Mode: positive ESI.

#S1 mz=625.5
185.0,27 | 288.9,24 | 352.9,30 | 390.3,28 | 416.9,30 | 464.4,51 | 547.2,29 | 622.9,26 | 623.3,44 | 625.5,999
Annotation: Ion formula C34H66NaO8+; adduct and structure open. This ion alone may not settle the call. RT = 8.7 min

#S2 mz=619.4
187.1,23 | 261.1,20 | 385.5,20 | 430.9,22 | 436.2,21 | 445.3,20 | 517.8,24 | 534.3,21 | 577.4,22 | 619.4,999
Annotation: Tentative composition C31H64NaO10+. This ion alone may not settle the call. RT = 7.1 min

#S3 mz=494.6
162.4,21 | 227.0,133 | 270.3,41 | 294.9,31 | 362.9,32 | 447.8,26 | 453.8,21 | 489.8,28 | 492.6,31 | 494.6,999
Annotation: Tentative composition C34H72N+. This scan alone may not settle the call. RT = 10.8 min

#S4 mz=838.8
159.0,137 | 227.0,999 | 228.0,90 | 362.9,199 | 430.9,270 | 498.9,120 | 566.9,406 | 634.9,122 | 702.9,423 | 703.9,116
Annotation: Probably not a sample metabolite as such: salt cluster ion, C12H8O20F6Na11+. This scan alone may not settle the call. RT = 10.8 min

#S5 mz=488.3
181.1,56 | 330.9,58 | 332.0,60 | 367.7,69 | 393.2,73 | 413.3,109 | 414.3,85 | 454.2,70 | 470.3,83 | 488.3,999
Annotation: Tentative composition C26H43NNaO6+. This scan alone may not settle the call. RT = 3.1 min

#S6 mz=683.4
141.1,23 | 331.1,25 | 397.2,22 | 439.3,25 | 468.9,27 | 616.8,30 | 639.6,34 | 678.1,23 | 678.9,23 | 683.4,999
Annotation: Tentative composition C35H64NaO11+. This ion alone may not settle the call. RT = 6.3 min

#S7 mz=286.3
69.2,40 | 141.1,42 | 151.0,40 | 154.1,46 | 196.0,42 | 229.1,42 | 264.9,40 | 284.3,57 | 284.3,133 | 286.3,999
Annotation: Ion formula C18H40NO+; adduct and structure open. This scan alone may not settle the call. RT = 7.0 min

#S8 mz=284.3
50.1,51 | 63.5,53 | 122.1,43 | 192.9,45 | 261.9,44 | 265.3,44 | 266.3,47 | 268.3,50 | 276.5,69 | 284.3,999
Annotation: Tentative composition C18H38NO+. This scan alone may not settle the call. RT = 10.5 min

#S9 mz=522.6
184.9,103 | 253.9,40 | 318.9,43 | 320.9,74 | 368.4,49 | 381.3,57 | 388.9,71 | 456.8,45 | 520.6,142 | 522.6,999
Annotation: Tentative composition C36H76N+. This scan alone may not settle the call. RT = 10.6 min

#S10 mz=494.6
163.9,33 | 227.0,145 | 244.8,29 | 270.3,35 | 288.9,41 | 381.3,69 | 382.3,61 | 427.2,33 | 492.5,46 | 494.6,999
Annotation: Tentative composition C34H72N+. This scan alone may not settle the call. RT = 9.7 min

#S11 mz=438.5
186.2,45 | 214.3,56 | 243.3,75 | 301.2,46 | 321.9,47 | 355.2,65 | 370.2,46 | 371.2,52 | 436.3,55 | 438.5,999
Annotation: Tentative composition C30H64N+. This scan alone may not settle the call. RT = 11.4 min

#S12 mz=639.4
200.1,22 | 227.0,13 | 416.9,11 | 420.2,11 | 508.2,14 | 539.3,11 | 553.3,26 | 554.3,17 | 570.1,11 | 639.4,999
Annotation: Tentative composition C33H60NaO10+. This ion alone may not settle the call. RT = 6.4 min

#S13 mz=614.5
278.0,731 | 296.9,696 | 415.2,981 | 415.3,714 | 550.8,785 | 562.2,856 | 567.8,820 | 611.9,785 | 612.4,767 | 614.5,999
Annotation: Tentative composition C31H68NO10+. This scan alone may not settle the call. RT = 7.2 min

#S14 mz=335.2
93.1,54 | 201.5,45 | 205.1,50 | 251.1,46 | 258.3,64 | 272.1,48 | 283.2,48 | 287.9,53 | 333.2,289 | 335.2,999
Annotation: Tentative composition C20H31O4+. This scan alone may not settle the call. RT = 4.1 min

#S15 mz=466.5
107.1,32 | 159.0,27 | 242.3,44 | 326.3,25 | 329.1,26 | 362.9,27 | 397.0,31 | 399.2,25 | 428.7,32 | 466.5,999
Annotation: Tentative composition C32H68N+. This scan alone may not settle the call. RT = 10.1 min

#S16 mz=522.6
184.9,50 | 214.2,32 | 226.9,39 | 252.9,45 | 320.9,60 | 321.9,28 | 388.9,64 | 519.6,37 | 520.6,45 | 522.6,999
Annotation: Tentative composition C36H76N+. This scan alone may not settle the call. RT = 11.1 min

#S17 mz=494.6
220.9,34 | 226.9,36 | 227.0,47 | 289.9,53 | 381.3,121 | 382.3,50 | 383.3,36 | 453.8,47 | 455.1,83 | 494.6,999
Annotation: Tentative composition C34H72N+. This scan alone may not settle the call. RT = 9.2 min

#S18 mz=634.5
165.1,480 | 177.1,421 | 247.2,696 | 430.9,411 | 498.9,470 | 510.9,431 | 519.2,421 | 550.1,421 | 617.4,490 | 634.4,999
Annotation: Tentative composition C33H64NO10+. This scan alone may not settle the call. RT = 6.4 min

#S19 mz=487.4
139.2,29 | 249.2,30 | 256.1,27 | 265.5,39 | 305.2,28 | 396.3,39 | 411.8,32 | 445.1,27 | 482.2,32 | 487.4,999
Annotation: Tentative composition C25H52NaO7+. This ion alone may not settle the call. RT = 7.3 min

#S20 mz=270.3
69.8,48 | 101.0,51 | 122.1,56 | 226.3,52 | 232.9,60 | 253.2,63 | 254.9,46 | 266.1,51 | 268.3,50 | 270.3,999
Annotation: Tentative composition C18H40N+. This scan alone may not settle the call. RT = 6.7 min

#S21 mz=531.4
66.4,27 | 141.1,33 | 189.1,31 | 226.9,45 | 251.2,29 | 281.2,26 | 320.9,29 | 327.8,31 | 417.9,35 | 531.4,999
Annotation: Tentative composition C27H56NaO8+. This ion alone may not settle the call. RT = 7.2 min

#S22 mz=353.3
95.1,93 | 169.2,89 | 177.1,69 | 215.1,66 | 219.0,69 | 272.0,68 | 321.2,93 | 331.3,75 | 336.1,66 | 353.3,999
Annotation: Tentative composition C21H37O4+. This ion alone may not settle the call. RT = 8.0 min

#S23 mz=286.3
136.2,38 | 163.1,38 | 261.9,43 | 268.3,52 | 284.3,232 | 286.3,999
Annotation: Tentative composition C18H40NO+. This scan alone may not settle the call. RT = 9.0 min

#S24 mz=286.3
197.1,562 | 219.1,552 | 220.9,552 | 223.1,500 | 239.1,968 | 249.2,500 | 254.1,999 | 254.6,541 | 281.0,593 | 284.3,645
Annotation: Tentative composition C18H40NO+. This scan alone may not settle the call. RT = 7.5 min

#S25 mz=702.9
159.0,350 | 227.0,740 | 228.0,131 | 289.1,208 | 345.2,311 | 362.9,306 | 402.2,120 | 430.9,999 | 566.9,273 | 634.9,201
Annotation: Probably not a sample metabolite as such: salt cluster ion, C10H6O16F6Na9+. This scan alone may not settle the call. RT = 11.4 min

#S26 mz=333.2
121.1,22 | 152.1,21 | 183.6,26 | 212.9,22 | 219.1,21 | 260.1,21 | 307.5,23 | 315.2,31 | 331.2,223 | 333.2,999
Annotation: Tentative composition C20H29O4+. This scan alone may not settle the call. RT = 3.6 min

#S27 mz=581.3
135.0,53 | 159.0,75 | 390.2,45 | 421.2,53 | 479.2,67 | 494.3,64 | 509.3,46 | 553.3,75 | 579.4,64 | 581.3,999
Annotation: Tentative composition C35H41N4O4+. This scan alone may not settle the call. RT = 7.4 min

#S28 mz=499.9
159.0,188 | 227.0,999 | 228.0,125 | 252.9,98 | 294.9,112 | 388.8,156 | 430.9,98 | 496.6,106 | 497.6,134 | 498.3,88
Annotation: Likely inorganic or metal-containing ion. This scan alone may not settle the call. RT = 10.9 min

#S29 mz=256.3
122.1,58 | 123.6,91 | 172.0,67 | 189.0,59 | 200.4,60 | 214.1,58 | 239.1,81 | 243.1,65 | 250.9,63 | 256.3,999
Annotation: Tentative composition C16H34NO+. May be an in-source fragment. RT = 7.8 min

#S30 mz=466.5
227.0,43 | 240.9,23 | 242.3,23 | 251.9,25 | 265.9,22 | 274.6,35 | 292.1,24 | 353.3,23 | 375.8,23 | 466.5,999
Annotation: Tentative composition C32H68N+. This scan alone may not settle the call. RT = 9.6 min

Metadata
Species: Cyanobacteria
MS platform: maXis
Preparation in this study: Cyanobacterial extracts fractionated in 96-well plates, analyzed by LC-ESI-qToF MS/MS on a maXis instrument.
Method: LC-ESI-qToF MS/MS, maXis
Dataset: Cyanobacteria
